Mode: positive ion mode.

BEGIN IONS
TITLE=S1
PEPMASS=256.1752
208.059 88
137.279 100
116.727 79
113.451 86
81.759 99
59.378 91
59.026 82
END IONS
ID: The ion is C10H26NO6+. Another ion of the same compound would help confirm this. Some main peaks are unassigned, so the spectrum may be mixed. Elutes at 6.2 min. Energy setting: 50.

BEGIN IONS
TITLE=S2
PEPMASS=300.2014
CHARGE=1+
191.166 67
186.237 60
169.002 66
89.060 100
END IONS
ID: Best ion formula, uncertain: C12H30NO7+. A better scan would help confirm this. Elutes at 6.2 min. Energy setting: 50.

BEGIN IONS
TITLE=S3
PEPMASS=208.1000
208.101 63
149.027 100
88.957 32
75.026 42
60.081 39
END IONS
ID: Likely formula C8H17NO3S ([M+H]+, ion C8H18NO3S+). Elutes at 6.2 min. Energy setting: 50.
Candidates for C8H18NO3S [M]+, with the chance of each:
CC1OC(C[N+](C)(C)C)CS1(=O)=O (0.12)
not listed (0.88)
Peak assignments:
208.101: C8H18NO3S+ (precursor)
149.027: C5H9O3S+
75.026: C3H7S+
60.081: C3H10N+

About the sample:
Sample origin: Homo sapiens (uninfected)
Instrument: Thermo Orbitrap Exploris 240
Health: uninfected
Dose: 41 µM
Time: 12 h
Material: red blood cells
Sample: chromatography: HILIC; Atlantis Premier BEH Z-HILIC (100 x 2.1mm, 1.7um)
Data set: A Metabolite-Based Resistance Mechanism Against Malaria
